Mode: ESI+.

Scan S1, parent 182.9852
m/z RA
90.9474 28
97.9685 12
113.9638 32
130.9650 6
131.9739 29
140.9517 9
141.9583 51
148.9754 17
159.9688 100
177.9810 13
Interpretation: Likely inorganic or metal-containing ion. A better scan would help confirm this. (p = 0.78). Elutes at 10.1 min.

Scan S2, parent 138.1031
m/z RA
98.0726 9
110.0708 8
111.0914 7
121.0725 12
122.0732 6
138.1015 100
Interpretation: C7H12N3+; most likely C7H11N3 as [M+H]+. No structure assigned. (p = 0.93). Elutes at 9.8 min.
Peak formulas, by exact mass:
- 138.1015 C7H12N3+ precursor
- 111.0914 C6H11N2+ loss of HCN
- 110.0708 C5H8N3+ loss of C2H4
- 98.0726 C4H8N3+ loss of C3H4
Chance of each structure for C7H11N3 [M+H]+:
- 4,7-dimethyl-5H-1,3-diazepin-6-amine, CC1=NC=NC(C)=C(N)C1 0.15
- N-[(Z)-3-iminohex-4-enylidene]methanimidamide, CC=CC(=N)CC=NC=N 0.06
- 1-(1-ethylpyrazol-3-yl)ethanimine, CCn1ccc(C(C)=N)n1 0.06
- 3-ethyl-5-methylpyrazin-2-amine, CCc1nc(C)cnc1N 0.04
- none of these 0.69

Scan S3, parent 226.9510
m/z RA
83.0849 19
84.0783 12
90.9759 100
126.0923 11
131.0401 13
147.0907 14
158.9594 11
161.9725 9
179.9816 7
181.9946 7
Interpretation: Likely salt cluster ion: C3H3O6Na4+. A better scan would help confirm this. (p = 0.95). Elutes at 9.9 min.

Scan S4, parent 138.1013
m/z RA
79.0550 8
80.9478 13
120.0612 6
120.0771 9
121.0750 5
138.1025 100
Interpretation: Ion formula probably C7H12N3+. A better scan would help confirm this. Elutes at 9.9 min.

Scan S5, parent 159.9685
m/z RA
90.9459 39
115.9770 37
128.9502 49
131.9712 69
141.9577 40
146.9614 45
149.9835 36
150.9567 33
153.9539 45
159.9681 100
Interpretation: Likely inorganic or metal-containing ion. A better scan would help confirm this. (p = 0.78). Elutes at 10.2 min.

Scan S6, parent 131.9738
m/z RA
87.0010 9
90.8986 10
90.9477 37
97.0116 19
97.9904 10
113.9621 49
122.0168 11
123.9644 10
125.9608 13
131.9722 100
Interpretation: Likely iron adduct ion: FeC2H6NO2+. A better scan would help confirm this. (p = 0.95). Elutes at 10.1 min.

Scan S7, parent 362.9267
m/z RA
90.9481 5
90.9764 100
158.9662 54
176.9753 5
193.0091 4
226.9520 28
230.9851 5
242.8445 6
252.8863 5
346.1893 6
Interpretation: Likely inorganic or metal-containing ion. (p = 0.80). Elutes at 10.0 min.

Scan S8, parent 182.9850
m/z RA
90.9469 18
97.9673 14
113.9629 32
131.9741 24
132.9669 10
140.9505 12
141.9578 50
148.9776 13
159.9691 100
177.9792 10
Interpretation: Likely inorganic or metal-containing ion. (p = 0.80). Elutes at 10.1 min.

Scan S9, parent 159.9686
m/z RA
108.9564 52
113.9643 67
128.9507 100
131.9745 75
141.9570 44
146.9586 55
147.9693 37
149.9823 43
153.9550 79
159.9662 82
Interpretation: Likely inorganic or metal-containing ion. A better scan would help confirm this. (p = 0.78). Elutes at 10.2 min.

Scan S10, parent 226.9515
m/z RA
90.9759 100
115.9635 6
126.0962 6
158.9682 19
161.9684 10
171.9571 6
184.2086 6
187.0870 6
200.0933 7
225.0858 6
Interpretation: Likely inorganic or metal-containing ion. (p = 0.80). Elutes at 10.0 min.

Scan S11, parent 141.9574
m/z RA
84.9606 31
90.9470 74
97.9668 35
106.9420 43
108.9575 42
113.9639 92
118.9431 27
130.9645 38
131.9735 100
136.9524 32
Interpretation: Likely inorganic or metal-containing ion. (p = 0.80). Elutes at 10.2 min.

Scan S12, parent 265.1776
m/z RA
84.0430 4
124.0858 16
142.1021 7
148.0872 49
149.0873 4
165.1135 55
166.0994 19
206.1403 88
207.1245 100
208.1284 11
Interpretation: Ion formula probably C12H21N6O+. Another ion of the same compound would help confirm this. (p = 0.52). Elutes at 10.0 min.
Peak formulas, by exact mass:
- 207.1245 C10H15N4O+ loss of C2H6N2
- 206.1403 C10H16N5+ loss of C2H5NO
- 165.1135 C8H13N4+ loss of C4H8N2O
- 148.0872 C8H10N3+ loss of C4H11N3O
- 124.0858 C6H10N3+ loss of C6H11N3O

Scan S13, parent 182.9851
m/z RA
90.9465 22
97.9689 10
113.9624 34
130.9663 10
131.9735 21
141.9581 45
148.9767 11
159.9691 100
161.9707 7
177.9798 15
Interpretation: Likely inorganic or metal-containing ion. (p = 0.80). Elutes at 10.1 min.

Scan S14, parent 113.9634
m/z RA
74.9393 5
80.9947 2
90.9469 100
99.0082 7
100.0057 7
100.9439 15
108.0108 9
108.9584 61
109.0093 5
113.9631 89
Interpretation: Likely inorganic or metal-containing ion. (p = 0.80). Elutes at 10.1 min.

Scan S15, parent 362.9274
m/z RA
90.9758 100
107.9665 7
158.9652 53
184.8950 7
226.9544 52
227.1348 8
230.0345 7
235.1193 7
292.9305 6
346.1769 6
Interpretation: Likely salt cluster ion: C2H9O10SNa6+. (p = 0.97). Elutes at 10.0 min.

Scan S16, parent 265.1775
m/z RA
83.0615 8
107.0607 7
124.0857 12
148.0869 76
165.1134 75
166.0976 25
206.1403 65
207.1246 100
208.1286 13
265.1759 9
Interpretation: Ion formula probably C12H21N6O+. Another ion of the same compound would help confirm this. (p = 0.56). Elutes at 10.0 min.
Peak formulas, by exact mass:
- 265.1759 C12H21N6O+ precursor
- 207.1246 C10H15N4O+ loss of C2H6N2
- 206.1403 C10H16N5+ loss of C2H5NO
- 166.0976 C8H12N3O+ loss of C4H9N3
- 165.1134 C8H13N4+ loss of C4H8N2O
- 148.0869 C8H10N3+ loss of C4H11N3O
- 124.0857 C6H10N3+ loss of C6H11N3O
- 107.0607 C6H7N2+ loss of C6H14N4O
- 83.0615 C4H7N2+ loss of C8H14N4O

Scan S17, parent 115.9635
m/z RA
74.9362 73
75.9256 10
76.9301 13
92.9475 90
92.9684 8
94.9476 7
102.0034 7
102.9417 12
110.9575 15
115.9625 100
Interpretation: Likely inorganic or metal-containing ion. (p = 0.80). Elutes at 10.1 min.

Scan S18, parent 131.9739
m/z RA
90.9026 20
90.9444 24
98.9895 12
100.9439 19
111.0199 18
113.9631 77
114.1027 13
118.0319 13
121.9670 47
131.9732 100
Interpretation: Likely iron adduct ion: FeC2H6NO2+. A better scan would help confirm this. (p = 0.95). Elutes at 10.1 min.

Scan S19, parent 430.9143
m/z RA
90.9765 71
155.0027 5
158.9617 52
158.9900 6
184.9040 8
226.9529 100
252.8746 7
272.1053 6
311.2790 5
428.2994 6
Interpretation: Likely inorganic or metal-containing ion. (p = 0.80). Elutes at 10.0 min.

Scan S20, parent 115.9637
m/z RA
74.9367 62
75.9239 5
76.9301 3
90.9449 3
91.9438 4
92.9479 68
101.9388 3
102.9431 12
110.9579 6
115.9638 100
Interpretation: Likely inorganic or metal-containing ion. (p = 0.80). Elutes at 10.1 min.

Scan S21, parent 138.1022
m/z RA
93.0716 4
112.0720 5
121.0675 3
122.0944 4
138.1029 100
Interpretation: Ion formula probably C7H12N3+. Elutes at 9.9 min.

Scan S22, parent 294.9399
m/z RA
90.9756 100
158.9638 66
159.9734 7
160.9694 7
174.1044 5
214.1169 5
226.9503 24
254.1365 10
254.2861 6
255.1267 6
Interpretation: Likely salt cluster ion: C4O4F6Na3+. (p = 0.97). Elutes at 10.0 min.

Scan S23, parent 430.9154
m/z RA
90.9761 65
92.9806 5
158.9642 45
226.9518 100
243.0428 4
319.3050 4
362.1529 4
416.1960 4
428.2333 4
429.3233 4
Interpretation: Likely inorganic or metal-containing ion. (p = 0.80). Elutes at 10.0 min.

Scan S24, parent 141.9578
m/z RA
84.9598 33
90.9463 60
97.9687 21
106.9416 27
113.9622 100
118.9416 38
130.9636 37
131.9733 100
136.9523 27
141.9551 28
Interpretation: Likely inorganic or metal-containing ion. (p = 0.80). Elutes at 10.2 min.

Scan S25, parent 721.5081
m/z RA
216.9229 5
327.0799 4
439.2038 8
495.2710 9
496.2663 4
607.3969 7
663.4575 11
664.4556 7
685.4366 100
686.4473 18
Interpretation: Ion formula probably C44H70N2O4P+. Another ion of the same compound would help confirm this. Much of the strong signal is not assigned to this ion. Elutes at 9.9 min.

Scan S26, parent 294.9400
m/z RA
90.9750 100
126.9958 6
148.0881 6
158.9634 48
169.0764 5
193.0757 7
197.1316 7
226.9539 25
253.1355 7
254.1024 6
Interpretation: Likely salt cluster ion: C4O4F6Na3+. (p = 0.97). Elutes at 10.0 min.

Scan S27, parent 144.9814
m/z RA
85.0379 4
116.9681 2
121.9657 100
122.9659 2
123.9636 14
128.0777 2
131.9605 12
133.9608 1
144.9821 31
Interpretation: Likely inorganic or metal-containing ion. (p = 0.80). Elutes at 9.7 min.

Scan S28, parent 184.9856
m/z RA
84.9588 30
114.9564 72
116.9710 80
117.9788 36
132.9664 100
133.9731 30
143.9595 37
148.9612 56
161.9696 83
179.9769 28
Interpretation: Likely inorganic or metal-containing ion. (p = 0.80). Elutes at 10.1 min.

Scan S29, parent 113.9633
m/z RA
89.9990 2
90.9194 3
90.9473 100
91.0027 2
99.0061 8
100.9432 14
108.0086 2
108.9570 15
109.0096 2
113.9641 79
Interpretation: Likely inorganic or metal-containing ion. (p = 0.80). Elutes at 10.1 min.

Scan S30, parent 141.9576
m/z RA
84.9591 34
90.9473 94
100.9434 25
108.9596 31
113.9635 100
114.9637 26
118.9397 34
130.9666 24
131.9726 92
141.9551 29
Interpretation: Likely inorganic or metal-containing ion. (p = 0.80). Elutes at 10.1 min.

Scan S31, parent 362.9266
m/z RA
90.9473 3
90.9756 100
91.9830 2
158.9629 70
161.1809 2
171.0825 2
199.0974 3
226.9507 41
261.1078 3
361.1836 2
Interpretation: Likely inorganic or metal-containing ion. (p = 0.80). Elutes at 10.0 min.

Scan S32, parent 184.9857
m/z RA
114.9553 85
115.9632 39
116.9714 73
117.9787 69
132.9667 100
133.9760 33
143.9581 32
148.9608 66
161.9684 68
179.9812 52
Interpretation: Likely inorganic or metal-containing ion. (p = 0.80). Elutes at 10.1 min.

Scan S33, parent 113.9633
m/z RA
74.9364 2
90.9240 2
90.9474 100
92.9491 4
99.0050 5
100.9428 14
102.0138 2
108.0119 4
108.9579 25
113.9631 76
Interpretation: Likely inorganic or metal-containing ion. (p = 0.80). Elutes at 10.1 min.

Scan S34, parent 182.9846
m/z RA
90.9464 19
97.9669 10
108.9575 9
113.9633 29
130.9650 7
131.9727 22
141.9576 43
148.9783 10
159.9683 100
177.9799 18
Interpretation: Likely inorganic or metal-containing ion. (p = 0.80). Elutes at 10.1 min.

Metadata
Species named by the depositors: Escherichia coli
MS platform: maXis 4G
Material: culture supernatant
Extract: solid-phase extraction, methanol eluate
Medium: tryptic soy broth
Project: AMG Bloom Attack
